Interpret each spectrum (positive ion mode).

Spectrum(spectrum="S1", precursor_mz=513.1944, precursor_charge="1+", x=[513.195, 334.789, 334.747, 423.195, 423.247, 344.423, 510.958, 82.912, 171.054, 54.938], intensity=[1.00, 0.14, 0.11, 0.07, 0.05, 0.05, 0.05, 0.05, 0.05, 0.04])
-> Ion formula C22H34NaO12+; adduct and structure open. This ion alone may not settle the call. Observed at 117 s.

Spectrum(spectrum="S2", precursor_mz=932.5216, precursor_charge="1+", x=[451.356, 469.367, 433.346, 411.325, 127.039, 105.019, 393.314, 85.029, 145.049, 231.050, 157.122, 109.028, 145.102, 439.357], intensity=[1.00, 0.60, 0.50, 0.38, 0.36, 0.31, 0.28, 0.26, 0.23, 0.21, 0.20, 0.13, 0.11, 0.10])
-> Tentative composition C46H78NO18+. (p = 0.83). Observed at 341 s.
Assigned peaks: 85.029 = C4H5O2+ | 105.019 = C3H5O4+ | 109.028 = C6H5O2+ | 127.039 = C6H7O3+ | 145.049 = C6H9O4+ | 145.102 = C11H13+ | 157.122 = C9H17O2+ | 231.050 = C9H11O7+ | 393.314 = C28H41O+ | 411.325 = C28H43O2+ | 433.346 = C31H45O+ | 439.357 = C30H47O2+ | 451.356 = C31H47O2+ | 469.367 = C31H49O3+

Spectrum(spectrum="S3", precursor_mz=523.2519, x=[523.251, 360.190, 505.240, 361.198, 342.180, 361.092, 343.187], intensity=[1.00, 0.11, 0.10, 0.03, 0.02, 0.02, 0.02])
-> Mass differences fit H2O to 505.240, C6H10O5 to 361.198, C6H12O6 to 343.187. No formula scored well. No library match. Observed at 296 s.

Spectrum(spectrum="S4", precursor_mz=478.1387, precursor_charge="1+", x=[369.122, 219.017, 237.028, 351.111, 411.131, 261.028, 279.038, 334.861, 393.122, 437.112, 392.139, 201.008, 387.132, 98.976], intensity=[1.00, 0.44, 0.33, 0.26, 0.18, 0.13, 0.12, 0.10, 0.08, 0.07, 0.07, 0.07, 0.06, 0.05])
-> Candidate ion formulas, none certain: C19H28NO11S+ (84% of fragment height). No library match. Observed at 362 s.

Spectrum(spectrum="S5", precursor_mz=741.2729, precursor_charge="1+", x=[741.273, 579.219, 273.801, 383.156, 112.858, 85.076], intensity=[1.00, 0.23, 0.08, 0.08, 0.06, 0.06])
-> C36H46NaO15+; most likely C36H46O15 as [M+Na]+. No structure assigned. This ion alone may not settle the call. (p = 0.88). Observed at 273 s.
Assigned peaks: 383.156 = C15H27O11+ | 579.219 = C30H36NaO10+ | 741.273 = C36H46NaO15+ precursor

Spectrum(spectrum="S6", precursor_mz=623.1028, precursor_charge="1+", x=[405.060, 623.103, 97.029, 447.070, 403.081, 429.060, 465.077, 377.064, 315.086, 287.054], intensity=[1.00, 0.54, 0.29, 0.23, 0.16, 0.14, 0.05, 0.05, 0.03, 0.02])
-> Tentative composition C30H23O15+. (p = 0.56). Observed at 307 s.
Assigned peaks: 97.029 = C5H5O2+ | 377.064 = C21H13O7+ | 403.081 = C23H15O7+ | 405.060 = C22H13O8+ | 429.060 = C24H13O8+ | 447.070 = C24H15O9+ | 623.103 = C30H23O15+ precursor

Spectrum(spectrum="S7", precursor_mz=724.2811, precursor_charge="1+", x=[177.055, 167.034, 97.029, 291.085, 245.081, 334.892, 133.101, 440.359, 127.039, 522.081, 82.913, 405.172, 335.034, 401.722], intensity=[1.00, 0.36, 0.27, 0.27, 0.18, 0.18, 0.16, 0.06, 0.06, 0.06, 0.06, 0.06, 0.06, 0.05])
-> By mass alone: 133.101 C10H13+, 97.029 C5H5O2+. No formula scored well. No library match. Observed at 390 s.

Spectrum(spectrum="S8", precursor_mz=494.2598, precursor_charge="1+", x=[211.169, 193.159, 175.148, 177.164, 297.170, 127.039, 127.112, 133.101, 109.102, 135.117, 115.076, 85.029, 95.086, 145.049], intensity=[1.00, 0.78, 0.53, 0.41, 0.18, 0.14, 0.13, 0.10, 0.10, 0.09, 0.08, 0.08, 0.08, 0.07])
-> C22H40NO11+; most likely C22H36O11 as [M+NH4]+. No structure assigned. (p = 0.89). Observed at 318 s.
Assigned peaks: 85.029 = C4H5O2+ | 95.086 = C7H11+ | 109.102 = C8H13+ | 115.076 = C6H11O2+ | 127.039 = C6H7O3+ | 127.112 = C8H15O+ | 133.101 = C10H13+ | 135.117 = C10H15+ | 145.049 = C6H9O4+ | 175.148 = C13H19+ | 177.164 = C13H21+ | 193.159 = C13H21O+ | 211.169 = C13H23O2+ | 297.170 = C16H25O5+

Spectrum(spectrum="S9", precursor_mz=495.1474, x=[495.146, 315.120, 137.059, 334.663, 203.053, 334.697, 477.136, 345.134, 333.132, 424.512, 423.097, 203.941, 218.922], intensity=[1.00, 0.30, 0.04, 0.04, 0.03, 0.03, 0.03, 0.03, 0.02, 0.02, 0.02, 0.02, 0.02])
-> Tentative composition C21H28NaO12+. (p = 0.79). Observed at 246 s.
Assigned peaks: 137.059 = C8H9O2+ | 203.053 = C6H12NaO6+ | 315.120 = C16H20NaO5+ | 345.134 = C19H21O6+ | 477.136 = C21H26NaO11+ | 495.146 = C21H28NaO12+ precursor

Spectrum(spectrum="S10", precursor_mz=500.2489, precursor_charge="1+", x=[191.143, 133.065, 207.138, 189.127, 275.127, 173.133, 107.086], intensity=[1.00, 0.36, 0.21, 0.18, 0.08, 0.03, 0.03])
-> Tentative composition C24H38NO10+. This ion alone may not settle the call. (p = 0.89). Observed at 304 s.
Assigned peaks: 133.065 = C9H9O+ | 189.127 = C13H17O+ | 191.143 = C13H19O+ | 207.138 = C13H19O2+ | 275.127 = C16H19O4+

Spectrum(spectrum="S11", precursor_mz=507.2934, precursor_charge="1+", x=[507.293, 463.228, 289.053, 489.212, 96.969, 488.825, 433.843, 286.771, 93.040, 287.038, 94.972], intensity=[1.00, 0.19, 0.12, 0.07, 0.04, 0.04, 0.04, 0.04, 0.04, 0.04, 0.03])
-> Ion formula C26H44NaO8+; adduct and structure open. A better scan would help confirm this. Observed at 351 s.

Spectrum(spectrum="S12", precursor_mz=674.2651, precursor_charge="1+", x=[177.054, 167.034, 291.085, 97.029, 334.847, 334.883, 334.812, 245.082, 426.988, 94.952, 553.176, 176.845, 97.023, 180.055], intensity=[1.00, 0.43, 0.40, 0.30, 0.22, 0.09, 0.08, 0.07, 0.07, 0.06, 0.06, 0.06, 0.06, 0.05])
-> Tentative composition C30H44NO16+. (p = 0.62). Observed at 360 s.
Assigned peaks: 97.029 = C5H5O2+ | 167.034 = C8H7O4+ | 177.054 = C10H9O3+ | 245.082 = C14H13O4+ | 291.085 = C15H15O6+ | 553.176 = C22H33O16+

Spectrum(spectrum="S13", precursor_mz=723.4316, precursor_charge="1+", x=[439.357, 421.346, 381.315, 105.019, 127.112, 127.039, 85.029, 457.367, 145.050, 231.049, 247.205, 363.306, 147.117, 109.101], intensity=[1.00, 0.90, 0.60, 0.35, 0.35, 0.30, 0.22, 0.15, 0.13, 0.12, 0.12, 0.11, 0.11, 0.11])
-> C39H63O12+; most likely C39H62O12 as [M+H]+. No structure assigned. (p = 0.72). Observed at 373 s.
Assigned peaks: 85.029 = C4H5O2+ | 105.019 = C3H5O4+ | 109.101 = C8H13+ | 127.039 = C6H7O3+ | 127.112 = C8H15O+ | 145.050 = C6H9O4+ | 147.117 = C11H15+ | 231.049 = C9H11O7+ | 247.205 = C17H27O+ | 363.306 = C27H39+ | 381.315 = C27H41O+ | 421.346 = C30H45O+ | 439.357 = C30H47O2+ | 457.367 = C30H49O3+

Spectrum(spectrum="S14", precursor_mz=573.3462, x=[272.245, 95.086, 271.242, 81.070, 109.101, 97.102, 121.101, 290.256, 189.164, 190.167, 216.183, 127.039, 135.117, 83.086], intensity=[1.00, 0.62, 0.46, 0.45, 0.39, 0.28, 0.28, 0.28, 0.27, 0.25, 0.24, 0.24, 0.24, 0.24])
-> C29H50NO10+; most likely C29H46O10 as [M+NH4]+. No structure assigned. Likely class: Prenol lipids. What was isolated is the M+1 isotope of that ion. (p = 0.93). Observed at 420 s.

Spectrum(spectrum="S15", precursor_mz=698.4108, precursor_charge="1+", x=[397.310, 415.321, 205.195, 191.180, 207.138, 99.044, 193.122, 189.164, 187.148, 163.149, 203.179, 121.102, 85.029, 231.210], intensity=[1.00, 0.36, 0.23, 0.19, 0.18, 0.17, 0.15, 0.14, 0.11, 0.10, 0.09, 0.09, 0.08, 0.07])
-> Tentative composition C36H60NO12+. (p = 0.59). Observed at 366 s.
Assigned peaks: 85.029 = C4H5O2+ | 99.044 = C5H7O2+ | 121.102 = C9H13+ | 163.149 = C12H19+ | 187.148 = C14H19+ | 189.164 = C14H21+ | 191.180 = C14H23+ | 193.122 = C12H17O2+ | 203.179 = C15H23+ | 205.195 = C15H25+ | 207.138 = C13H19O2+ | 231.210 = C17H27+ | 397.310 = C27H41O2+ | 415.321 = C27H43O3+

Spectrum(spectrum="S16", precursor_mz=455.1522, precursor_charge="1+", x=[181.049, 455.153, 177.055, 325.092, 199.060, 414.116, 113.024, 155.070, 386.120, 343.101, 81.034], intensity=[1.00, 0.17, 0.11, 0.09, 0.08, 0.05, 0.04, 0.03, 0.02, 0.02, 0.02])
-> Candidate ion formulas, none certain: C19H28NaO11+ (93% of fragment height); C16H27N2O13+ (89% of fragment height). The first would be C19H28O11 as [M+Na]+. Under C19H28NaO11+: assigned ions: 325.092 C15H17O8+, 199.060 C9H11O5+, 181.049 C9H9O4+, 177.055 C10H9O3+, 113.024 C5H5O3+. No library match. Observed at 255 s.

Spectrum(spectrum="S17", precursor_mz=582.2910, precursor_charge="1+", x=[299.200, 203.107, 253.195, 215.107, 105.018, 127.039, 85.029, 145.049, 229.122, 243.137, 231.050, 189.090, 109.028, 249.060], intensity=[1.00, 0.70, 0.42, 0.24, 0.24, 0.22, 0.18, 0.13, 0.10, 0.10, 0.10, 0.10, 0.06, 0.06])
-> Tentative composition C29H44NO11+. (p = 0.60). Observed at 365 s.
Assigned peaks: 85.029 = C4H5O2+ | 105.018 = C3H5O4+ | 109.028 = C6H5O2+ | 127.039 = C6H7O3+ | 145.049 = C6H9O4+ | 189.090 = C12H13O2+ | 203.107 = C13H15O2+ | 215.107 = C14H15O2+ | 229.122 = C15H17O2+ | 231.050 = C9H11O7+ | 243.137 = C16H19O2+ | 249.060 = C9H13O8+ | 253.195 = C19H25+ | 299.200 = C20H27O2+

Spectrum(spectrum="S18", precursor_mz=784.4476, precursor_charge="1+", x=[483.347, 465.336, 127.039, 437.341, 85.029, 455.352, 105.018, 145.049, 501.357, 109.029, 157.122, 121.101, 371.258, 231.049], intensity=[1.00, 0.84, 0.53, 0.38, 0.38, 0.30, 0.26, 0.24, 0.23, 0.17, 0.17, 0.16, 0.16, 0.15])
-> C40H66NO14+; most likely C40H62O14 as [M+NH4]+. No structure assigned. (p = 0.80). Observed at 402 s.
Assigned peaks: 85.029 = C4H5O2+ | 105.018 = C3H5O4+ | 109.029 = C6H5O2+ | 121.101 = C9H13+ | 127.039 = C6H7O3+ | 145.049 = C6H9O4+ | 157.122 = C9H17O2+ | 231.049 = C9H11O7+ | 371.258 = C24H35O3+ | 437.341 = C30H45O2+ | 455.352 = C30H47O3+ | 465.336 = C31H45O3+ | 483.347 = C31H47O4+ | 501.357 = C31H49O5+

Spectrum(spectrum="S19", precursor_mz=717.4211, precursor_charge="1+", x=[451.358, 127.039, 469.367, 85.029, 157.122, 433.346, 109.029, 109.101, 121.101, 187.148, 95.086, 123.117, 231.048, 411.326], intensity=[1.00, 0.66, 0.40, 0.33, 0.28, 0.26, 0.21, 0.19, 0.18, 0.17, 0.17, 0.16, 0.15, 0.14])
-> Tentative composition C40H61O11+. (p = 0.85). Observed at 382 s.
Assigned peaks: 85.029 = C4H5O2+ | 95.086 = C7H11+ | 109.029 = C6H5O2+ | 109.101 = C8H13+ | 121.101 = C9H13+ | 123.117 = C9H15+ | 127.039 = C6H7O3+ | 157.122 = C9H17O2+ | 187.148 = C14H19+ | 411.326 = C28H43O2+ | 433.346 = C31H45O+ | 451.358 = C31H47O2+ | 469.367 = C31H49O3+

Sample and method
Sample origin: Satureja montana
Mass spectrometer: Orbitrap Fusion
Run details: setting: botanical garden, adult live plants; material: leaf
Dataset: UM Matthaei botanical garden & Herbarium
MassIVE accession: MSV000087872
